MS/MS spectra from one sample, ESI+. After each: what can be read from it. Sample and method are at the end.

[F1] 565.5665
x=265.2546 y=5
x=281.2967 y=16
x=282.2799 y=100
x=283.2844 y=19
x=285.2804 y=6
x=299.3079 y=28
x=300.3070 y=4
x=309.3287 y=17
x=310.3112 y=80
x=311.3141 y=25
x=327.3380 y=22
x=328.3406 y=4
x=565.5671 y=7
Likely N-[2-(hexadecanoylamino)ethyl]octadecanamide, CCCCCCCCCCCCCCCCCC(=O)NCCNC(=O)CCCCCCCCCCCCCCC or a close isomer (C36H72N2O2, [M+H]+). Likely class: Fatty Acyls. (p = 0.73). Retention time: 9.5 min.
Structure candidates for C36H72N2O2 [M+H]+, most likely first: N-[2-(hexadecanoylamino)ethyl]octadecanamide, CCCCCCCCCCCCCCCCCC(=O)NCCNC(=O)CCCCCCCCCCCCCCC 73%; none of these 27%
Peak assignments: 565.5671 = precursor; 327.3380 = C20H43N2O+; 310.3112 = C20H40NO+; 309.3287 = C20H41N2+; 299.3079 = C18H39N2O+; 285.2804 = C18H37O2+; 282.2799 = C18H36NO+; 281.2967 = C18H37N2+

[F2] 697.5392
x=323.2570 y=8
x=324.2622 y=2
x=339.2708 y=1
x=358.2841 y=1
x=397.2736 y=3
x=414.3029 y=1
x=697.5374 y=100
Tentative composition C42H74NaO6+. (p = 0.54). Retention time: 9.5 min.
Structure candidates for C42H74O6 [M+Na]+, most likely first: CCCCCCC(O)CCCCCCCCCCC(=O)OC1CCC2(C)C(CCC3C2CC(O)C2(C)C(C(C)CCC(=O)O)CCC32)C1 (in silico) 11%; none of these 89%
Peak assignments: 697.5374 = precursor; 397.2736 = C24H38NaO3+; 323.2570 = C18H36NaO3+

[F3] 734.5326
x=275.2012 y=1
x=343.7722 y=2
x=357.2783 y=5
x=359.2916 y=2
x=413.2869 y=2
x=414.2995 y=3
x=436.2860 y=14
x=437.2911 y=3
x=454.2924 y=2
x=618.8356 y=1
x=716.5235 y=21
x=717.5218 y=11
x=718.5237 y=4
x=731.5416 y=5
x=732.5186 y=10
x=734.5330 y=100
[M+Na]+ of C44H73NO6; a weak lead is CCCCCC=CCC=CCCCCCCCC(=O)OC1CCC2(C)C(CCC3C2CC(O)C2(C)C(C(C)CCC(=O)NCC(=O)O)CCC32)C1 or something close to it. (p = 0.54). Retention time: 9.6 min.
Structure candidates for C44H73NO6 [M+Na]+, most likely first: CCCCCC=CCC=CCCCCCCCC(=O)OC1CCC2(C)C(CCC3C2CC(O)C2(C)C(C(C)CCC(=O)NCC(=O)O)CCC32)C1 54%; none of these 46%
Peak assignments: 734.5330 = precursor; 716.5235 = C44H71NNaO5+; 454.2924 = C26H41NNaO4+; 436.2860 = C28H38NO3+; 413.2869 = C21H42NaO6+; 359.2916 = C22H40NaO2+; 275.2012 = C18H27O2+

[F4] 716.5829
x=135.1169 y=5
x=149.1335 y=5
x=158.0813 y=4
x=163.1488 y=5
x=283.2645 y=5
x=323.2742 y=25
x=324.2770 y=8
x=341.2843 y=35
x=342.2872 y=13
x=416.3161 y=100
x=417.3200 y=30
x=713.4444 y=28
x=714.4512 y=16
Tentative composition C44H78NO6+. (p = 0.64). Retention time: 9.6 min.
Structure candidates for C44H77NO6 [M+H]+, most likely first: CCCCCCC(O)CCCCCCCCCCC(=O)OC1CCC2(C)C(CCC3C2CCC2(C)C(C(C)CCC(=O)NCC(=O)O)CCC32)C1 (in silico) 18%; none of these 82%
Peak assignments: 416.3161 = C26H42NO3+; 341.2843 = C24H37O+; 323.2742 = C24H35+; 283.2645 = C18H35O2+; 163.1488 = C12H19+; 158.0813 = C7H12NO3+; 149.1335 = C11H17+; 135.1169 = C10H15+

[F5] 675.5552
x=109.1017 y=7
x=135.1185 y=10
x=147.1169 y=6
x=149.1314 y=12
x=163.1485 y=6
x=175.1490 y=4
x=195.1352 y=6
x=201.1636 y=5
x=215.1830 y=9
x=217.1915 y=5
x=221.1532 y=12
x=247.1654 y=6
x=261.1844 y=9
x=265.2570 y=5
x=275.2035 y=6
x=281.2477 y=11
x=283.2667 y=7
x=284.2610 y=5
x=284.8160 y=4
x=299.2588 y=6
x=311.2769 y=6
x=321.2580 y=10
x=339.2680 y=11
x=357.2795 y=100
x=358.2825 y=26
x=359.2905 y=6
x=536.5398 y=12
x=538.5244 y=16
C42H75O6+; most likely C42H74O6 as [M+H]+. No structure assigned. This scan alone may not settle the call. (p = 0.83). Retention time: 9.6 min.
Structure candidates for C42H74O6 [M+H]+, most likely first: CCCCCCC(O)CCCCCCCCCCC(=O)OC1CCC2(C)C(CCC3C2CC(O)C2(C)C(C(C)CCC(=O)O)CCC32)C1 (in silico) 7%; CCCCCCC(O)CCCCCCCCCCC(=O)OC1CCC2(C)C(C1)CC(O)C1C2CCC2(C)C(C(C)CCC(=O)O)CCC12 (in silico) 5%; none of these 88%
Peak assignments: 357.2795 = C24H37O2+; 339.2680 = C24H35O+; 321.2580 = C24H33+; 299.2588 = C18H35O3+; 281.2477 = C18H33O2+; 261.1844 = C17H25O2+; 221.1532 = C14H21O2+; 201.1636 = C15H21+; 175.1490 = C13H19+; 163.1485 = C12H19+; 147.1169 = C11H15+; 109.1017 = C8H13+

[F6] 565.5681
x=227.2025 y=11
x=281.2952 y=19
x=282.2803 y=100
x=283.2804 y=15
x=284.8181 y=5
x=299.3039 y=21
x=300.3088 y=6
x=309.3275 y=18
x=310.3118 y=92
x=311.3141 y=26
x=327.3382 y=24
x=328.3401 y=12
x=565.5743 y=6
Likely N-[2-(hexadecanoylamino)ethyl]octadecanamide, CCCCCCCCCCCCCCCCCC(=O)NCCNC(=O)CCCCCCCCCCCCCCC or a close isomer (C36H72N2O2, [M+H]+). Likely class: Fatty Acyls. (p = 0.73). Retention time: 9.7 min.
Structure candidates for C36H72N2O2 [M+H]+, most likely first: N-[2-(hexadecanoylamino)ethyl]octadecanamide, CCCCCCCCCCCCCCCCCC(=O)NCCNC(=O)CCCCCCCCCCCCCCC 73%; none of these 27%
Peak assignments: 565.5743 = precursor; 327.3382 = C20H43N2O+; 310.3118 = C20H40NO+; 309.3275 = C20H41N2+; 282.2803 = C18H36NO+; 281.2952 = C18H37N2+

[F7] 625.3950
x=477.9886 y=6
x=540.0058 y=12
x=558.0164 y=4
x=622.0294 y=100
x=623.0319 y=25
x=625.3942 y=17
Tentative composition C34H57O10+. This spectrum alone may not be enough to confirm it. Much of the strong signal is not assigned to this ion. Retention time: 9.7 min.

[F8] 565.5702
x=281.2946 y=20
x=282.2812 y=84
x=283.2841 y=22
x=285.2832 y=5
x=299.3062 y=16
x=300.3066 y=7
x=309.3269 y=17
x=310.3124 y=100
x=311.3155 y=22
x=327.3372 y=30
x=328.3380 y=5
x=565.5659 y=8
Likely N-[2-(hexadecanoylamino)ethyl]octadecanamide, CCCCCCCCCCCCCCCCCC(=O)NCCNC(=O)CCCCCCCCCCCCCCC or a close isomer (C36H72N2O2, [M+H]+). Likely class: Fatty Acyls. (p = 0.73). Retention time: 9.7 min.
Structure candidates for C36H72N2O2 [M+H]+, most likely first: N-[2-(hexadecanoylamino)ethyl]octadecanamide, CCCCCCCCCCCCCCCCCC(=O)NCCNC(=O)CCCCCCCCCCCCCCC 73%; none of these 27%
Peak assignments: 565.5659 = precursor; 327.3372 = C20H43N2O+; 310.3124 = C20H40NO+; 309.3269 = C20H41N2+; 299.3062 = C18H39N2O+; 282.2812 = C18H36NO+; 281.2946 = C18H37N2+

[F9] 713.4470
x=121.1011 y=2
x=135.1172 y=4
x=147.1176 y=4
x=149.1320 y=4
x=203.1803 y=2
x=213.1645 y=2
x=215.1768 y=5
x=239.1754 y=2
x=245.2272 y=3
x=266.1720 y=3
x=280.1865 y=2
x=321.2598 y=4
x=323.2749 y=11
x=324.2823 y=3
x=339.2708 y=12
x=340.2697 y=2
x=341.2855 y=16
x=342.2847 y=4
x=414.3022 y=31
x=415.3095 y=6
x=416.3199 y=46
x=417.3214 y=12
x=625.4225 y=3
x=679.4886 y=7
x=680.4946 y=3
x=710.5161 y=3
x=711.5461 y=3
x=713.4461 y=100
Tentative composition C36H66NaO12+. Another ion of the same compound would help confirm this. Retention time: 9.7 min.

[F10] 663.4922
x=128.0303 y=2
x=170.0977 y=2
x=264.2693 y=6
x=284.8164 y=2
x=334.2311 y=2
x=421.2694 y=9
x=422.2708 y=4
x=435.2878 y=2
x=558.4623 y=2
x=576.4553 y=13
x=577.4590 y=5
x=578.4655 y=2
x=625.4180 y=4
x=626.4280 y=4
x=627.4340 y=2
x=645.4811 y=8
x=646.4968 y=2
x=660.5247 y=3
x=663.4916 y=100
Ion formula C36H68N2NaO7+; adduct and structure open. This scan alone may not settle the call. Retention time: 9.8 min.

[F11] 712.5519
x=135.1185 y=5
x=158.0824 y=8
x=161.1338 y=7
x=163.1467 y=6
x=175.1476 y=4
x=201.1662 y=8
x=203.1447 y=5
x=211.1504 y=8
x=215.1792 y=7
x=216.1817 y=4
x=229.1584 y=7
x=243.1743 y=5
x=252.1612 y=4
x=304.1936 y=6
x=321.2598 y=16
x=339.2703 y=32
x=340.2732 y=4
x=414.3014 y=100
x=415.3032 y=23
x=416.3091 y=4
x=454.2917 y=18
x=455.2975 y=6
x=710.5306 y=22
C44H74NO6+; most likely C44H73NO6 as [M+H]+. No structure assigned. Likely class: Steroids and steroid derivatives. This scan alone may not settle the call. (p = 0.91). Retention time: 9.8 min.
Structure candidates for C44H73NO6 [M+H]+, most likely first: CCCCCC=CCC=CCCCCCCCC(=O)OC1CCC2(C)C(CCC3C2CC(O)C2(C)C(C(C)CCC(=O)NCC(=O)O)CCC32)C1 43%; none of these 57%
Peak assignments: 414.3014 = C26H40NO3+; 339.2703 = C24H35O+; 321.2598 = C24H33+; 252.1612 = C14H22NO3+; 243.1743 = C17H23O+; 229.1584 = C16H21O+; 215.1792 = C16H23+; 175.1476 = C13H19+; 161.1338 = C12H17+; 158.0824 = C7H12NO3+

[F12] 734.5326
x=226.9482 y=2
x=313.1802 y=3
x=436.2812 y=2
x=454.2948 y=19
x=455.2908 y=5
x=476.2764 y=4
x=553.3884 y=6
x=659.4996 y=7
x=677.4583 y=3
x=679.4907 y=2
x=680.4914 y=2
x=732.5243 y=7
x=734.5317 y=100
C44H73NNaO6+; most likely C44H73NO6 as [M+Na]+. No structure assigned. This scan alone may not settle the call. (p = 0.83). Retention time: 9.8 min.
Structure candidates for C44H73NO6 [M+Na]+, most likely first: CCCCCC=CCC=CCCCCCCCC(=O)OC1CCC2(C)C(CCC3C2CC(O)C2(C)C(C(C)CCC(=O)NCC(=O)O)CCC32)C1 39%; CCCCCC=CCC=CCCCCCCCC(=O)OC1CCC2(C)C(C1)CC(O)C1C2CCC2(C)C(C(C)CCC(=O)NCC(=O)O)CCC12 (in silico) 5%; none of these 56%
Peak assignments: 679.4907 = C41H68NaO6+; 659.4996 = C42H68NaO4+; 476.2764 = C28H39NNaO4+; 313.1802 = C20H25O3+

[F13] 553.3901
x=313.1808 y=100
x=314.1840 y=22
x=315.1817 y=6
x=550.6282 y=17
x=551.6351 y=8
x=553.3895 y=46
Tentative composition C30H58NaO5S+. (p = 0.71). Retention time: 9.8 min.
Structure candidates for C30H58O5S [M+Na]+, most likely first: Didodecyl 3,3'-sulphinylbispropionate, CCCCCCCCCCCCOC(=O)CC[S+]([O-])CCC(=O)OCCCCCCCCCCCC 37%; none of these 63%
Peak assignments: 553.3895 = precursor; 313.1808 = C15H30NaO3S+

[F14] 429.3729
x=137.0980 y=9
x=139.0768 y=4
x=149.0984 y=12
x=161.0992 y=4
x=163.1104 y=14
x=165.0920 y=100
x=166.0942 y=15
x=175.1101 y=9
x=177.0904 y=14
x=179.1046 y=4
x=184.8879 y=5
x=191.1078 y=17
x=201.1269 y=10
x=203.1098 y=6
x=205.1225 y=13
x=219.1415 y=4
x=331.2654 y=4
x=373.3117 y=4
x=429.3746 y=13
Ion formula C29H49O2+; adduct and structure open. Likely class: Prenol lipids. This scan alone may not settle the call. (p = 0.94). Retention time: 9.9 min.
Structure candidates for C29H48O2 [M+H]+, most likely first: C=C(C)CCCC(C)CCCC(C)CCCC1(C)CCc2c(C)c(O)c(C)c(C)c2O1 30%; C=C(C)C(CCC(C)CCCC(C)C)CCC1(C)CCc2c(C)c(O)c(C)c(C)c2O1 3%; none of these 67%
Peak assignments: 429.3746 = precursor; 373.3117 = C25H41O2+; 331.2654 = C22H35O2+; 205.1225 = C13H17O2+; 201.1269 = C14H17O+; 191.1078 = C12H15O2+; 165.0920 = C10H13O2+

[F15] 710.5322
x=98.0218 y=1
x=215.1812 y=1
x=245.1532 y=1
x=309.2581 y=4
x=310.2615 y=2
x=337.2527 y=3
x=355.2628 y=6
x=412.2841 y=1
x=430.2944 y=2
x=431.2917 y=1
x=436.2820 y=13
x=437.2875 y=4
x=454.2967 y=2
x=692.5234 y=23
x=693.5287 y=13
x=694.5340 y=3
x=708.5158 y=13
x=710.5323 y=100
Tentative composition C42H73NNaO6+. This scan alone may not settle the call. (p = 0.54). Retention time: 10.0 min.
Structure candidates for C42H73NO6 [M+Na]+, most likely first: CCCCCCCCCCCCCCCC(=O)OC1CCC2(C)C(CCC3C2CC(O)C2(C)C(C(C)CCC(=O)NCC(=O)O)CCC32)C1 16%; CCCCCCCCCCCCCCCC(=O)OC1CCC2(C)C(C1)CC(O)C1C2CCC2(C)C(C(C)CCC(=O)NCC(=O)O)CCC12 (in silico) 4%; none of these 80%
Peak assignments: 710.5323 = precursor; 693.5287 = C42H72NNaO5+•; 692.5234 = C42H71NNaO5+; 436.2820 = C26H39NNaO3+; 337.2527 = C24H33O+; 309.2581 = C23H33+; 245.1532 = C16H21O2+; 98.0218 = C2H5NNaO2+

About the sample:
Sample origin: Homo sapiens
Mass spectrometer: maXis
Preparation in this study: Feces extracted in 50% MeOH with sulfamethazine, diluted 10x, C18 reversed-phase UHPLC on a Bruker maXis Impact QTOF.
Sample: treatment: with buffer; clinical group: HIV infection with opioid and methamphetamine addiction; material: feces; extract: 50% methanol; method: C18 RP-UHPLC, Bruker maXis Impact
Study: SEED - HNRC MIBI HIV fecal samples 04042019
Tags: CMI, SEED, HIV, fecal, Human
Accession: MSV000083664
